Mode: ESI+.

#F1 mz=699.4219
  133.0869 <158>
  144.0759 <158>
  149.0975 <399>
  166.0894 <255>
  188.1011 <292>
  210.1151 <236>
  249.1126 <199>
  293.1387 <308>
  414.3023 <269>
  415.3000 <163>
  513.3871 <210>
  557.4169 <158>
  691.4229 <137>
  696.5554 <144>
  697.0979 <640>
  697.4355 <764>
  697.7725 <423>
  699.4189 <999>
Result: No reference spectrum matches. Formula: undetermined. Small ions: 144.0759 C5H10N3O2+. RT = 11.9 min

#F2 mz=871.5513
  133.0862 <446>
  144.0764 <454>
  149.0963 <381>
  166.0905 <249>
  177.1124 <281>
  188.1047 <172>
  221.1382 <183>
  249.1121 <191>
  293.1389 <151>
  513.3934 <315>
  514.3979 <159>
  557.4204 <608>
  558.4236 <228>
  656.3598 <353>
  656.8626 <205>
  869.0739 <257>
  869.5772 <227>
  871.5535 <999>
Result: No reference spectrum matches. Formula: undetermined. Small ions: 149.0963 C10H13O+, 144.0764 C5H10N3O2+, 133.0862 C6H13O3+. RT = 12.0 min

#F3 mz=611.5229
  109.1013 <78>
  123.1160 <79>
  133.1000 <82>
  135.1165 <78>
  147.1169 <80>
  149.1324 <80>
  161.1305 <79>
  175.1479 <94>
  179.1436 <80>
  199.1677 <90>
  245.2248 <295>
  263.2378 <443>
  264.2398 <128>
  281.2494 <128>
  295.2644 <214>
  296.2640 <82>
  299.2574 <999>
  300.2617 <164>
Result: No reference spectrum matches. Formula: undetermined. Small ions: 149.1324 C11H17+, 147.1169 C11H15+, 135.1165 C10H15+, 123.1160 C9H15+, 109.1013 C8H13+. RT = 11.8 min

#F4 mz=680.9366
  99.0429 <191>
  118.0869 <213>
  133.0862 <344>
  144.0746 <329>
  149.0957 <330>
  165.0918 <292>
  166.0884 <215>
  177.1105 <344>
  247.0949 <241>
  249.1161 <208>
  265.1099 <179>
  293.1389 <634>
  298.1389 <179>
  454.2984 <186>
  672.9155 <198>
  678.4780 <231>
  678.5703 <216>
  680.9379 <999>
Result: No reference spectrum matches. Formula: undetermined. Small ions: 165.0918 C10H13O2+, 133.0862 C6H13O3+, 118.0869 C5H12NO2+. RT = 11.7 min

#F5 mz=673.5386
  135.1159 <92> <C10H15+>
  147.1161 <117> <C11H15+>
  149.1333 <106> <C11H17+>
  189.1615 <96>
  215.1785 <80> <C16H23+>
  245.2266 <86> <C18H29+>
  261.1842 <91> <C17H25O2+>
  263.2375 <234> <C18H31O+>
  264.2410 <95>
  281.2467 <366> <C18H33O2+>
  282.2516 <83>
  299.2567 <419> <C18H35O3+>
  300.2620 <95>
  339.2675 <111> <C24H35O+>
  357.2791 <999> <C24H37O2+>
  358.2823 <306>
  375.2882 <87> <C24H39O3+>
  512.5019 <107>
Result: Likely CCCCCCCCC=CCCCCCCCC(=O)OC1CCC2(C)C(C1)CC(O)C1C2CC(O)C2(C)C(C(C)CCC(=O)O)CCC12 or a close isomer (C42H72O6, [M+H]+). Likely class: Steroids and steroid derivatives. RT = 11.6 min

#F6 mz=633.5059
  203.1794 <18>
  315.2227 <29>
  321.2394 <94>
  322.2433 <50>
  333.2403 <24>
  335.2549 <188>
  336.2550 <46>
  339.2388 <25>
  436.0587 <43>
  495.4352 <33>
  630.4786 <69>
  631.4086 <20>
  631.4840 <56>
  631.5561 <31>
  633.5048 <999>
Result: The ion is C37H70NaO6+. This scan alone may not settle the call. RT = 11.6 min

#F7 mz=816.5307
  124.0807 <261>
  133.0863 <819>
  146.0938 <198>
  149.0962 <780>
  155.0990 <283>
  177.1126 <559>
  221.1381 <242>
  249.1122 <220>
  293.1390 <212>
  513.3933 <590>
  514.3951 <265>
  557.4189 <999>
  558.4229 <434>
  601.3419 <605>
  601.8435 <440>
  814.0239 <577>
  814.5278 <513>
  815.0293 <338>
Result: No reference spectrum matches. Formula: undetermined. Small ions: 149.0962 C10H13O+, 133.0863 C6H13O3+. RT = 12.0 min

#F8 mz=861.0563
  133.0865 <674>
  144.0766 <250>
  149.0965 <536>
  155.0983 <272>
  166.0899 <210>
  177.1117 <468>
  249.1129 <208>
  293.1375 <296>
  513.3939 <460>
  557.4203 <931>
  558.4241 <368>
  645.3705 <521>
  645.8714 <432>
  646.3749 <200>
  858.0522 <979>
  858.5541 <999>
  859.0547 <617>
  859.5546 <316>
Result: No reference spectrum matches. Formula: undetermined. Small ions: 149.0965 C10H13O+, 133.0865 C6H13O3+. RT = 12.0 min

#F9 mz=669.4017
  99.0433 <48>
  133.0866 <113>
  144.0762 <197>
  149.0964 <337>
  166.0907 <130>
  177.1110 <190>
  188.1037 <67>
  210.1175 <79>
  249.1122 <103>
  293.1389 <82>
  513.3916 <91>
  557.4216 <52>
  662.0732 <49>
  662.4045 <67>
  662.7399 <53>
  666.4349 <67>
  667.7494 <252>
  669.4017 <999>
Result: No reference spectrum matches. Formula: undetermined. Small ions: 149.0964 C10H13O+, 144.0762 C5H10N3O2+, 133.0866 C6H13O3+. RT = 11.9 min

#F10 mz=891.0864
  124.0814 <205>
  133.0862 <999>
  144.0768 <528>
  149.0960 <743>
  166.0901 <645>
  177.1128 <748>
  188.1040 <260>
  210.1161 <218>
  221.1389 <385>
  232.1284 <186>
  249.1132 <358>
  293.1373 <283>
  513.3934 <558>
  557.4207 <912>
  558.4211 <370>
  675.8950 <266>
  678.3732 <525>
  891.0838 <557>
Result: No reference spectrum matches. Formula: undetermined. Small ions: 133.0862 C6H13O3+. RT = 12.0 min

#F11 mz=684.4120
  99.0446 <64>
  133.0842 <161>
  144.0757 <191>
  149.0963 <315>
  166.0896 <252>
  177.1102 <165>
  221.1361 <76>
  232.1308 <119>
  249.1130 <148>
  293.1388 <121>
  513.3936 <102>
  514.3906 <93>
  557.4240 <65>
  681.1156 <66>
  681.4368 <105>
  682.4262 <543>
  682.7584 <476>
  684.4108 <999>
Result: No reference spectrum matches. Formula: undetermined. Small ions: 149.0963 C10H13O+, 144.0757 C5H10N3O2+, 99.0446 C5H7O2+. RT = 11.9 min

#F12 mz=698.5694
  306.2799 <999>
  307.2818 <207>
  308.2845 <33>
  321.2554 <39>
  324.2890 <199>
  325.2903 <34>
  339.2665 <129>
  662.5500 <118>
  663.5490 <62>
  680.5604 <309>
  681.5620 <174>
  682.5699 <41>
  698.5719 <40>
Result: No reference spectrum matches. Formula: undetermined. Precursor loses H2O to 680.5604, 2 H2O to 662.5500. RT = 11.6 min

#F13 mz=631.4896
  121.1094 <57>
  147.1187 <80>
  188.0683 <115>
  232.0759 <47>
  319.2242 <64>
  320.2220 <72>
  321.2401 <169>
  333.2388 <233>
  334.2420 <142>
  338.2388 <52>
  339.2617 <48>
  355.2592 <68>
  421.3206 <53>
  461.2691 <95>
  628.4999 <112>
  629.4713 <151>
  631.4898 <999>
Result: Best ion formula, uncertain: C39H67O6+. This scan alone may not settle the call. RT = 11.8 min

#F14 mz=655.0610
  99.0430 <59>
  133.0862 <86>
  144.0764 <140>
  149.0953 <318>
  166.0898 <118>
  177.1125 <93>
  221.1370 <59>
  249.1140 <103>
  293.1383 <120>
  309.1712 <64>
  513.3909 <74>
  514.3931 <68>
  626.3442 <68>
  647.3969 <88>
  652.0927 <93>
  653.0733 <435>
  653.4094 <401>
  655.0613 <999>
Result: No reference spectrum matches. Formula: undetermined. Small ions: 144.0764 C5H10N3O2+, 133.0862 C6H13O3+. RT = 11.9 min

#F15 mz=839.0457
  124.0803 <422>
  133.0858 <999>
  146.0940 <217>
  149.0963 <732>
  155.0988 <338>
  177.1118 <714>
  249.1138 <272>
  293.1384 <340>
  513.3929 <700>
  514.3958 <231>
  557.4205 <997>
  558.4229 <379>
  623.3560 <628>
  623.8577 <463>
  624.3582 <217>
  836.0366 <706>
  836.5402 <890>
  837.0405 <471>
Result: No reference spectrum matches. Formula: undetermined. Small ions: 149.0963 C10H13O+. RT = 12.0 min

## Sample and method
Organism: Homo sapiens
Instrument: maXis
Study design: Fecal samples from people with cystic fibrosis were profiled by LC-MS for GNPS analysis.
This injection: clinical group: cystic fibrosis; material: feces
Project: CF Fecal study
Tags: cystic fibrosis, fecal
